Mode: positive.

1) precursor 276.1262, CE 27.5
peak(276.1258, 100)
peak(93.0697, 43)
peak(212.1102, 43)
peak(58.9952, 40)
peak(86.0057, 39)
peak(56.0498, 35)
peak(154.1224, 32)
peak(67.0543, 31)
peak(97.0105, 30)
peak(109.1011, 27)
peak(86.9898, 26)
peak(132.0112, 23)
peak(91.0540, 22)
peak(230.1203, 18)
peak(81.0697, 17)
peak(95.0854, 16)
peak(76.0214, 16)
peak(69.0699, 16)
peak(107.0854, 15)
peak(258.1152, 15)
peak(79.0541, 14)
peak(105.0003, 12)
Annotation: Tentatively 2-(7-carboxyheptyl)-1,3-thiazolidine-4-carboxylic acid, O=C(O)CCCCCCCC1NC(C(=O)O)CS1 (C12H21NO4S, [M+H]+). Likely class: Carboxylic acids and derivatives.
Annotated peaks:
- m/z 56.0498 C3H6N+
- m/z 58.9952 C2H3S+
- m/z 67.0543 C5H7+
- m/z 69.0699 C5H9+
- m/z 76.0214 C2H6NS+
- m/z 79.0541 C6H7+ loss of C6H15NO4S
- m/z 81.0697 C6H9+ loss of C6H13NO4S
- m/z 86.0057 C3H4NS+ loss of C9H18O4
- m/z 86.9898 C3H3OS+ loss of C9H19NO3
- m/z 91.0540 C7H7+ loss of C5H15NO4S
- m/z 93.0697 C7H9+ loss of C5H13NO4S
- m/z 95.0854 C7H11+ loss of C5H11NO4S
- m/z 97.0105 C5H5S+ loss of C7H17NO4
- m/z 105.0003 C3H5O2S+ loss of C9H17NO2
- m/z 107.0854 C8H11+ loss of C4H11NO4S
- m/z 109.1011 C8H13+ loss of C4H9NO4S
- m/z 132.0112 C4H6NO2S+ loss of C8H16O2
- m/z 154.1224 C9H16NO+ loss of C3H6O3S
- m/z 212.1102 C11H18NOS+ loss of CH2O2 + H2O
- m/z 230.1203 C11H20NO2S+ loss of CH2O2
- m/z 258.1152 C12H20NO3S+ loss of H2O
- m/z 276.1258 C12H22NO4S+ (precursor)
Structure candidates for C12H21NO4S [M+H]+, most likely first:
- 2-(7-carboxyheptyl)-1,3-thiazolidine-4-carboxylic acid, O=C(O)CCCCCCCC1NC(C(=O)O)CS1: 0.67
- other: 0.33

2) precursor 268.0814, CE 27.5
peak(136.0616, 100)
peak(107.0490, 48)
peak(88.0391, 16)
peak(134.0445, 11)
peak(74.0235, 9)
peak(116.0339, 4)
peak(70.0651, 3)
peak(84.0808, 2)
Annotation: C12H14NO6+; most likely C12H13NO6 as [M+H]+. No structure assigned.

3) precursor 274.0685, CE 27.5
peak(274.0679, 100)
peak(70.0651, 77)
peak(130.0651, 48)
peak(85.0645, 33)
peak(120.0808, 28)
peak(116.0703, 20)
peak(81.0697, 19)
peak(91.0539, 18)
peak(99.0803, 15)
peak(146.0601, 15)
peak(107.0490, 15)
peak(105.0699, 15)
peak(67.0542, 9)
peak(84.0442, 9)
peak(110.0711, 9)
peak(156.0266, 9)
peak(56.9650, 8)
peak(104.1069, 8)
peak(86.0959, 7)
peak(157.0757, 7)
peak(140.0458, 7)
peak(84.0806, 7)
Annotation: Low-mass fragments fit 130.0651 C9H8N+, 120.0808 C8H10N+, 116.0703 C5H10NO2+, 110.0711 C5H8N3+, 107.0490 C7H7O+, 105.0699 C8H9+, 104.1069 C5H14NO+, 99.0803 C6H11O+, 91.0539 C7H7+, 86.0959 C5H12N+, 85.0645 C5H9O+, 84.0806 C5H10N+, 84.0442 C4H6NO+, 81.0697 C6H9+, 70.0651 C4H8N+, 67.0542 C5H7+. Often a marker: 130.0651 (indole methylene), 120.0808 (phenylalanine immonium), 91.0539 (benzyl or tropylium); isomers are possible. Tentative formulas, best first: C12H13NNaO5+, score 0.11.

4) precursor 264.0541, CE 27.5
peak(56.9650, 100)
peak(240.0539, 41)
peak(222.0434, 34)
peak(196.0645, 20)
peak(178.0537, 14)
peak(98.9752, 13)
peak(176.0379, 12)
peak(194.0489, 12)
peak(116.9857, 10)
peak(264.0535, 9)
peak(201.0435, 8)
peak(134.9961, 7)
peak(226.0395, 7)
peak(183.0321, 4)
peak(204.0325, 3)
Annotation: Likely calcium adduct ion: CaC11H14NO4+.

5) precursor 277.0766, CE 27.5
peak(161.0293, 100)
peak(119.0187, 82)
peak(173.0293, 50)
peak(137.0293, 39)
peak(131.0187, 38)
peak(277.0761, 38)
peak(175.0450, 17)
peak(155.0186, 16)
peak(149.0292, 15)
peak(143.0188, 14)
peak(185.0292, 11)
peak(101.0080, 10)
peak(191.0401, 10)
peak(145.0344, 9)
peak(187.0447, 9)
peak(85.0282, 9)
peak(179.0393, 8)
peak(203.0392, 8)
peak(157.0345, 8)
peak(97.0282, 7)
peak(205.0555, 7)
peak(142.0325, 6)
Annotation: Losses from the precursor: C6H10O4 to 131.0187.

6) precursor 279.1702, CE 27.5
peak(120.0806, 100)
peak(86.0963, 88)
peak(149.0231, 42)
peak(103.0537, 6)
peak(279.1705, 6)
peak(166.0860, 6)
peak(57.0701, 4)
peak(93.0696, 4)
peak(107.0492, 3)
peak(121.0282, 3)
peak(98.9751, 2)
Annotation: Tentatively H-Ile-Phe, CCC(C)C(N)C(=O)NC(Cc1ccccc1)C(=O)O or a related isomer (C15H22N2O3, [M+H]+). Likely class: Carboxylic acids and derivatives.
Annotated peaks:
- m/z 57.0701 C4H9+
- m/z 86.0963 C5H12N+ loss of C10H11NO3
- m/z 103.0537 C8H7+ loss of C7H16N2O3
- m/z 120.0806 C8H10N+ loss of C7H13NO3
- m/z 149.0231 C8H5O3+ loss of C7H18N2
- m/z 166.0860 C9H12NO2+ loss of C6H11NO
- m/z 279.1705 C15H23N2O3+ (precursor)
Structure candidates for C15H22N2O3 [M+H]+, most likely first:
- H-Leu-Phe-OH, CC(C)CC(N)C(=O)NC(Cc1ccccc1)C(=O)O: 0.12
- H-Phe-Leu-OH, CC(C)CC(NC(=O)C(N)Cc1ccccc1)C(=O)O: 0.06
- H-Ile-Phe, CCC(C)C(N)C(=O)NC(Cc1ccccc1)C(=O)O: 0.05
- Phenylalanylisoleucine, CCC(C)C(NC(=O)C(N)Cc1ccccc1)C(=O)O: 0.03
- other: 0.74

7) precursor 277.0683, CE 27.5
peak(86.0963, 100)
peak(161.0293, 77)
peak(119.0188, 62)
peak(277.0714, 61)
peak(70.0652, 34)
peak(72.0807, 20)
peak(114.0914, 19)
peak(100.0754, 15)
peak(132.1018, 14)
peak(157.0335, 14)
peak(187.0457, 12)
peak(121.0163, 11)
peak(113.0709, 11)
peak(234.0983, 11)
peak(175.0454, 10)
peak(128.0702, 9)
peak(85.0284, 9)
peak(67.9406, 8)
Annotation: Low-mass fragments fit 132.1018 C6H14NO2+, 128.0702 C6H10NO2+, 114.0914 C6H12NO+, 113.0709 C5H9N2O+, 100.0754 C5H10NO+, 86.0963 C5H12N+, 85.0284 C4H5O2+, 72.0807 C4H10N+, 70.0652 C4H8N+. Often a marker: 86.0963 (leucine or isoleucine immonium), 70.0652 (proline immonium); isomers are possible.

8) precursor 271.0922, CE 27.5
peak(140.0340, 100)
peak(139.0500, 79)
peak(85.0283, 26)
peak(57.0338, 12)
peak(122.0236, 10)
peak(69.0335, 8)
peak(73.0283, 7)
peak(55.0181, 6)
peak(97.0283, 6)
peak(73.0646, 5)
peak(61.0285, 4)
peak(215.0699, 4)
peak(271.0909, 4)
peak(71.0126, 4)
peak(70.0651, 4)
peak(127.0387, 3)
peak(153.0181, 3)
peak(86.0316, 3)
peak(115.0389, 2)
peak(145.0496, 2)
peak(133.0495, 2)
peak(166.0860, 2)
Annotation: C11H15N2O6+; most likely C11H14N2O6 as [M+H]+. No structure assigned.
Annotated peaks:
- m/z 55.0181 C3H3O+
- m/z 57.0338 C3H5O+
- m/z 61.0285 C2H5O2+
- m/z 69.0335 C4H5O+
- m/z 73.0283 C3H5O2+ loss of C8H10N2O4
- m/z 73.0646 C4H9O+ loss of C7H6N2O5
- m/z 85.0283 C4H5O2+ loss of C7H10N2O4
- m/z 97.0283 C5H5O2+ loss of C6H10N2O4
- m/z 122.0236 C6H4NO2+ loss of C5H11NO4
- m/z 139.0500 C6H7N2O2+ loss of C5H8O4
- m/z 140.0340 C6H6NO3+ loss of C5H9NO3
- m/z 271.0909 C11H15N2O6+ (precursor)
Structure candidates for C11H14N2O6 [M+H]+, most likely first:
- 1 Beta-ribofuranosylpyridin-4-one 3-carboxamide, NC(=O)c1cn(C2OC(CO)C(O)C2O)ccc1=O: 0.14
- NC(=O)c1cccn(C2OC(CO)C(O)C2O)c1=O: 0.06
- other: 0.80

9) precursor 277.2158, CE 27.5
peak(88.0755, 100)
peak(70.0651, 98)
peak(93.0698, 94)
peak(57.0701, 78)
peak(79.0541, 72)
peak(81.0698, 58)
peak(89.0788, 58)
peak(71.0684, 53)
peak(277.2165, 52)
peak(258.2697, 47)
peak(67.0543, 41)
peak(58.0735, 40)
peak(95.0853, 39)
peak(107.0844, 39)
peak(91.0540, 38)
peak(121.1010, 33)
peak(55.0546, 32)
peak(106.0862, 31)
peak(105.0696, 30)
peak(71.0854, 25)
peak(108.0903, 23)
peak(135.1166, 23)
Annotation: Low-mass fragments fit 135.1166 C10H15+, 121.1010 C9H13+, 105.0696 C8H9+, 95.0853 C7H11+, 93.0698 C7H9+, 91.0540 C7H7+, 81.0698 C6H9+, 79.0541 C6H7+, 71.0854 C5H11+, 70.0651 C4H8N+, 67.0543 C5H7+, 57.0701 C4H9+, 55.0546 C4H7+. Often a marker: 91.0540 (benzyl or tropylium), 70.0651 (proline immonium); isomers are possible.

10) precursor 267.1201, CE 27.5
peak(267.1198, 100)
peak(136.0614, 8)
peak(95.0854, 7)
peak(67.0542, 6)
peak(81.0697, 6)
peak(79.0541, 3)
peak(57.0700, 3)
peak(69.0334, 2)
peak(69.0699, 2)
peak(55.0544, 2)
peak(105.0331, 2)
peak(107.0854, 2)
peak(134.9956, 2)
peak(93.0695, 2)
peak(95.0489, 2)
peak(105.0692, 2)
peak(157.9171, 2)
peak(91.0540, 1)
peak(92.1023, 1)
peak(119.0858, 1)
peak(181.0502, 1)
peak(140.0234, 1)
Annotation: Low-mass fragments fit 136.0614 C5H6N5+, 107.0854 C8H11+, 105.0692 C8H9+, 95.0854 C7H11+, 95.0489 C6H7O+, 93.0695 C7H9+, 91.0540 C7H7+, 81.0697 C6H9+, 79.0541 C6H7+, 69.0699 C5H9+, 69.0334 C4H5O+, 67.0542 C5H7+, 57.0700 C4H9+, 55.0544 C4H7+. Often a marker: 136.0614 (protonated adenine), 91.0540 (benzyl or tropylium); isomers are possible. Tentative formulas, best first: C10H15N6O3+, score 0.32.

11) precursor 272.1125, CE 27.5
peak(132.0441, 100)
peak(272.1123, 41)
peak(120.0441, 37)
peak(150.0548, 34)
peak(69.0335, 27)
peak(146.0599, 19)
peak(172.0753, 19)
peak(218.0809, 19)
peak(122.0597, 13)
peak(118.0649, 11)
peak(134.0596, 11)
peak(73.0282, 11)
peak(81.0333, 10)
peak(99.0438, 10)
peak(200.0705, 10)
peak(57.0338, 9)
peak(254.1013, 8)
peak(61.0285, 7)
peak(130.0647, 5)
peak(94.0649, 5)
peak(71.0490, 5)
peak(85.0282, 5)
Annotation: Likely O=C(O)c1ccccc1NCC(O)C(O)C(O)CO (C12H17NO6, [M+H]+). Likely class: Benzene and substituted derivatives.
Annotated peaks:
- m/z 57.0338 C3H5O+
- m/z 61.0285 C2H5O2+
- m/z 69.0335 C4H5O+
- m/z 71.0490 C4H7O+
- m/z 73.0282 C3H5O2+ loss of C9H13NO4
- m/z 81.0333 C5H5O+ loss of C7H13NO5
- m/z 85.0282 C4H5O2+ loss of C8H13NO4
- m/z 94.0649 C6H8N+ loss of C6H10O6
- m/z 99.0438 C5H7O2+ loss of C7H11NO4
- m/z 118.0649 C8H8N+ loss of C4H10O6
- m/z 120.0441 C7H6NO+ loss of C5H12O5
- m/z 122.0597 C7H8NO+ loss of C5H10O5
- m/z 130.0647 C9H8N+ loss of C3H10O6
- m/z 132.0441 C8H6NO+ loss of C4H12O5
- m/z 134.0596 C8H8NO+ loss of C4H10O5
- m/z 146.0599 C9H8NO+ loss of C3H10O5
- m/z 150.0548 C8H8NO2+ (*CNc1ccccc1C(=O)O)
- m/z 172.0753 C11H10NO+ loss of CH8O5
- m/z 200.0705 C12H10NO2+ loss of H8O4
- m/z 218.0809 C12H12NO3+ loss of 3 H2O
- m/z 254.1013 C12H16NO5+ loss of H2O
- m/z 272.1123 C12H18NO6+ (precursor)
Structure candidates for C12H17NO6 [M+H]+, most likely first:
- O=C(O)c1ccccc1NCC(O)C(O)C(O)CO: 0.73
- other: 0.27

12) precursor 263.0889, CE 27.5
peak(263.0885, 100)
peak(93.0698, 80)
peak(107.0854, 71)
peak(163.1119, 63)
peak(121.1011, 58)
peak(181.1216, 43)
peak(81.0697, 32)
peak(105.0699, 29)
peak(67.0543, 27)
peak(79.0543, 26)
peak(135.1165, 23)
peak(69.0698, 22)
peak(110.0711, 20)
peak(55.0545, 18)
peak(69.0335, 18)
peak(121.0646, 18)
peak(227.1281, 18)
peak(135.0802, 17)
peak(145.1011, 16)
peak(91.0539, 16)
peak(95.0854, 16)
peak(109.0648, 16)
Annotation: Low-mass fragments fit 163.1119 C11H15O+, 135.1165 C10H15+, 135.0802 C9H11O+, 121.1011 C9H13+, 121.0646 C8H9O+, 110.0711 C5H8N3+, 109.0648 C7H9O+, 107.0854 C8H11+, 105.0699 C8H9+, 95.0854 C7H11+, 93.0698 C7H9+, 91.0539 C7H7+, 81.0697 C6H9+, 79.0543 C6H7+, 69.0698 C5H9+, 69.0335 C4H5O+, 67.0543 C5H7+, 55.0545 C4H7+. Often a marker: 110.0711 (histidine immonium), 91.0539 (benzyl or tropylium); isomers are possible.

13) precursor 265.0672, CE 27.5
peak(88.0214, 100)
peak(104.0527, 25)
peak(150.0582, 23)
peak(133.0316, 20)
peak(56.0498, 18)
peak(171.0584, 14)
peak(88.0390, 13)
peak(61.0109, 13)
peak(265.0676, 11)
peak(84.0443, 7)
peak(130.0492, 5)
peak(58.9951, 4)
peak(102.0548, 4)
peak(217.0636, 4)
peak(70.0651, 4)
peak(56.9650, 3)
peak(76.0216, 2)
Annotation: Likely CSCCC(NC(=O)C1CSCN1)C(=O)O or a close isomer (C9H16N2O3S2, [M+H]+). Likely class: Carboxylic acids and derivatives.
Annotated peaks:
- m/z 56.0498 C3H6N+
- m/z 58.9951 C2H3S+
- m/z 61.0109 C2H5S+
- m/z 84.0443 C4H6NO+ loss of C5H11NO2S2
- m/z 88.0214 C3H6NS+ loss of C6H11NO3S
- m/z 88.0390 C3H6NO2+ loss of C6H11NOS2
- m/z 102.0548 C4H8NO2+ loss of C5H9NOS2
- m/z 104.0527 C4H10NS+ loss of C5H7NO3S
- m/z 130.0492 C5H8NO3+ loss of C4H9NS2
- m/z 133.0316 C5H9O2S+ loss of C4H8N2OS
- m/z 150.0582 C5H12NO2S+ loss of C4H5NOS
- m/z 171.0584 C7H11N2OS+ loss of C2H6O2S
- m/z 217.0636 C8H13N2O3S+ loss of CH4S
- m/z 265.0676 C9H17N2O3S2+ (precursor)
Structure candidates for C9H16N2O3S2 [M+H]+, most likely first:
- CSCCC(NC(=O)C1CSCN1)C(=O)O: 0.80
- other: 0.20

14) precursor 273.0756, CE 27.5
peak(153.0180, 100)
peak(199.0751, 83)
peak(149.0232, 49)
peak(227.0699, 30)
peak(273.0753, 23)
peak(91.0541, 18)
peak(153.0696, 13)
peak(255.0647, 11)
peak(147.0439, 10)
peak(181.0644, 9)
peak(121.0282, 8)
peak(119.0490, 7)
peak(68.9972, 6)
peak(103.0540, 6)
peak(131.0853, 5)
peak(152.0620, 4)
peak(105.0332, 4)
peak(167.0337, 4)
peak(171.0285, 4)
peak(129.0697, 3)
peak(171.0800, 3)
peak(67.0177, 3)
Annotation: Tentatively Pinobanksin, O=C1c2c(O)cc(O)cc2OC(c2ccccc2)C1O (C15H12O5, [M+H]+). Likely class: Flavonoids.
Annotated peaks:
- m/z 68.9972 C3HO2+
- m/z 91.0541 C7H7+ loss of C8H6O5
- m/z 103.0540 C8H7+ loss of C7H6O5
- m/z 119.0490 C8H7O+ loss of C7H6O4
- m/z 121.0282 C7H5O2+ loss of C8H8O3
- m/z 147.0439 C9H7O2+ loss of C6H6O3
- m/z 149.0232 C8H5O3+ loss of C7H8O2
- m/z 153.0180 C7H5O4+ loss of C8H8O
- m/z 153.0696 C12H9+ loss of C3H4O5
- m/z 181.0644 C13H9O+ loss of C2H4O4
- m/z 199.0751 C13H11O2+ loss of C2H2O3
- m/z 227.0699 C14H11O3+ loss of CH2O2
- m/z 255.0647 C15H11O4+ loss of H2O
- m/z 273.0753 C15H13O5+ (precursor)
Structure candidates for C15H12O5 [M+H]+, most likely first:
- Pinobanksin, O=C1c2c(O)cc(O)cc2OC(c2ccccc2)C1O: 0.64
- 4,6,7-trihydroxy-3-phenyl-3,4-dihydrochromen-2-one, O=C1Oc2cc(O)c(O)cc2C(O)C1c1ccccc1: 0.05
- other: 0.31

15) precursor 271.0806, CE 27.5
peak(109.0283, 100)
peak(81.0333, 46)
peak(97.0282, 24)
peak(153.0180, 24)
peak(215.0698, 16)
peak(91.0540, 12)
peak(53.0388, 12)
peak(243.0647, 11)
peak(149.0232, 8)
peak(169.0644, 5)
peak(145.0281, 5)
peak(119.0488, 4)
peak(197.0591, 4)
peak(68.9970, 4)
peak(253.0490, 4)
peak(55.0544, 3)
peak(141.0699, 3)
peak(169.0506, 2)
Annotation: Best ion formula, uncertain: C12H15O7+.
Annotated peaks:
- m/z 53.0388 C4H5+
- m/z 81.0333 C5H5O+ loss of C7H10O6
- m/z 91.0540 C7H7+ loss of C5H8O7
- m/z 97.0282 C5H5O2+ loss of C7H10O5
- m/z 109.0283 C6H5O2+ loss of C6H10O5
- m/z 119.0488 C8H7O+ loss of C4H8O6
- m/z 145.0281 C9H5O2+ loss of C3H10O5
- m/z 149.0232 C8H5O3+ loss of C4H10O4
- m/z 153.0180 C7H5O4+ loss of C5H10O3

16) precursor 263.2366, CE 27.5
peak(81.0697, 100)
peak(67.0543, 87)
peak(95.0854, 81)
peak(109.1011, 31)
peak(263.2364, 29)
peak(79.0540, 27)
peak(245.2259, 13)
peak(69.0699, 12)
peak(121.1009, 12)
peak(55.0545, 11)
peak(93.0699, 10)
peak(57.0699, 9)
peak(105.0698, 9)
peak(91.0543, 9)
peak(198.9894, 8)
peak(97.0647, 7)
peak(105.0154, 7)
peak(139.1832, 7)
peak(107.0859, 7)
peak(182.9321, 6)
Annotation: The ion is C18H31O+. Likely class: Fatty Acyls.
Annotated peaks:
- m/z 55.0545 C4H7+
- m/z 57.0699 C4H9+
- m/z 67.0543 C5H7+ loss of C13H24O
- m/z 69.0699 C5H9+ loss of C13H22O
- m/z 79.0540 C6H7+ loss of C12H24O
- m/z 81.0697 C6H9+ loss of C12H22O
- m/z 91.0543 C7H7+ loss of C11H24O
- m/z 93.0699 C7H9+ loss of C11H22O
- m/z 95.0854 C7H11+ loss of C11H20O
- m/z 97.0647 C6H9O+ loss of C12H22
- m/z 105.0698 C8H9+ loss of C10H22O
- m/z 107.0859 C8H11+ loss of C10H20O
- m/z 109.1011 C8H13+ loss of C10H18O
- m/z 121.1009 C9H13+ loss of C9H18O
- m/z 245.2259 C18H29+ loss of H2O
- m/z 263.2364 C18H31O+ (precursor)

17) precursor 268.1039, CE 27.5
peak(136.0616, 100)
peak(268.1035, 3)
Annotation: Tentatively Adenosine, Nc1ncnc2c1ncn2C1OC(CO)C(O)C1O (C10H13N5O4, [M+H]+).
Annotated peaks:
- m/z 136.0616 C5H6N5+ loss of C5H8O4
- m/z 268.1035 C10H14N5O4+ (precursor)
Structure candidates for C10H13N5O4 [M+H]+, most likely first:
- Adenosine, Nc1ncnc2c1ncn2C1OC(CO)C(O)C1O: 0.54
- other: 0.46

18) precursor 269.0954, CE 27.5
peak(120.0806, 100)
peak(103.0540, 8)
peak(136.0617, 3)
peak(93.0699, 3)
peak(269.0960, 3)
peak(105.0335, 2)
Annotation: Tentative formulas, best first: C12H17N2O3S+, score 0.88. Top candidate: [M+H]+ of C12H16N2O3S. Assuming C12H17N2O3S+: fragments: 120.0806 C8H10N+, 103.0540 C8H7+.

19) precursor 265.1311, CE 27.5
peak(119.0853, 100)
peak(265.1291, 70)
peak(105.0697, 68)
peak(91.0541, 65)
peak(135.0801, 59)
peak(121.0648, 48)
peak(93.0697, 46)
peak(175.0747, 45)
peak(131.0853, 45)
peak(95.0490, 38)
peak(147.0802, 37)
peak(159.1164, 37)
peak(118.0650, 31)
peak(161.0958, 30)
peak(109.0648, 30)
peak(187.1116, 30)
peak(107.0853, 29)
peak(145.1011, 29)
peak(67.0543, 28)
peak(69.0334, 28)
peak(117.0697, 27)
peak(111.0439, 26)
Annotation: Low-mass fragments fit 159.1164 C12H15+, 145.1011 C11H13+, 135.0801 C9H11O+, 131.0853 C10H11+, 121.0648 C8H9O+, 119.0853 C9H11+, 118.0650 C8H8N+, 117.0697 C9H9+, 109.0648 C7H9O+, 107.0853 C8H11+, 105.0697 C8H9+, 95.0490 C6H7O+, 93.0697 C7H9+, 91.0541 C7H7+, 69.0334 C4H5O+, 67.0543 C5H7+. Often a marker: 91.0541 (benzyl or tropylium); isomers are possible. Tentative formulas, best first: C10H22N2O4P+, score 0.33.

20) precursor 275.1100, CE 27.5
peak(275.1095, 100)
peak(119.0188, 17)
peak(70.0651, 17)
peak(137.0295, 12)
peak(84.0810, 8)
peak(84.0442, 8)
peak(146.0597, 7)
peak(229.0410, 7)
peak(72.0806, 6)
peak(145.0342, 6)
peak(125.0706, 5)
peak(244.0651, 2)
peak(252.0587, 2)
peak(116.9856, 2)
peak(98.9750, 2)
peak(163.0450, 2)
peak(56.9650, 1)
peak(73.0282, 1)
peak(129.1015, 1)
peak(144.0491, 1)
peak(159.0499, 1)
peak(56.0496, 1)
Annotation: Low-mass fragments fit 125.0706 C6H9N2O+, 84.0810 C5H10N+, 84.0442 C4H6NO+, 73.0282 C3H5O2+, 72.0806 C4H10N+, 70.0651 C4H8N+, 56.0496 C3H6N+. Often a marker: 84.0810 (lysine or pipecolate immonium), 84.0442 (glutamate or glutamine fragment), 70.0651 (proline immonium); isomers are possible.

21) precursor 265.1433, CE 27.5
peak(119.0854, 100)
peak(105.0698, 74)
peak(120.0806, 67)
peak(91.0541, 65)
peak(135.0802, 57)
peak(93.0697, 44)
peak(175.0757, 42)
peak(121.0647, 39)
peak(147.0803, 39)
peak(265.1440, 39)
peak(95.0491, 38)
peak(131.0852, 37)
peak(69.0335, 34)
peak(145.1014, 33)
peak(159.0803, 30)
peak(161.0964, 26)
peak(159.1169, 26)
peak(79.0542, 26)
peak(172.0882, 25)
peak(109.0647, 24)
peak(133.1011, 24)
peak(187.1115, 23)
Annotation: Losses from the precursor: C5H8O4 to 133.1011, C6H10O4 to 119.0854. Low-mass fragments fit 159.1169 C12H15+, 145.1014 C11H13+, 135.0802 C9H11O+, 133.1011 C10H13+, 131.0852 C10H11+, 121.0647 C8H9O+, 120.0806 C8H10N+, 119.0854 C9H11+, 109.0647 C7H9O+, 105.0698 C8H9+, 95.0491 C6H7O+, 93.0697 C7H9+, 91.0541 C7H7+, 79.0542 C6H7+, 69.0335 C4H5O+. Often a marker: 120.0806 (phenylalanine immonium), 91.0541 (benzyl or tropylium); isomers are possible.

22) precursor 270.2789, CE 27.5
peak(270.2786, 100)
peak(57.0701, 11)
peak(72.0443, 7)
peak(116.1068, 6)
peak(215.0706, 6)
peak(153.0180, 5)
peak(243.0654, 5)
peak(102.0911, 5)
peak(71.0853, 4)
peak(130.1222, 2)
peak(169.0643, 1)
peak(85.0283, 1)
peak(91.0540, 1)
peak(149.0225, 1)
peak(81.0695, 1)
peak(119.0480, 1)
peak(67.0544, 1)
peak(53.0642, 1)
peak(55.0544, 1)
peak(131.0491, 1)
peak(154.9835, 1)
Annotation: Tentatively N,N-dimethylpentadecanamide, CCCCCCCCCCCCCCC(=O)N(C)C or a related isomer (C17H35NO, [M+H]+). Likely class: Fatty Acyls.
Annotated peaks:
- m/z 55.0544 C4H7+
- m/z 57.0701 C4H9+
- m/z 67.0544 C5H7+
- m/z 71.0853 C5H11+ loss of C12H25NO
- m/z 72.0443 C3H6NO+ loss of C14H30
- m/z 81.0695 C6H9+ loss of C11H27NO
- m/z 102.0911 C5H12NO+ loss of C12H24
- m/z 116.1068 C6H14NO+ loss of C11H22
- m/z 130.1222 C7H16NO+ loss of C10H20
- m/z 270.2786 C17H36NO+ (precursor)
Structure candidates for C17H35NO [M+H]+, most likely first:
- N,N-dimethylpentadecanamide, CCCCCCCCCCCCCCC(=O)N(C)C: 0.52
- other: 0.48

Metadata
Species named by the depositors: Glycine max
Instrument: Q Exactive
Project: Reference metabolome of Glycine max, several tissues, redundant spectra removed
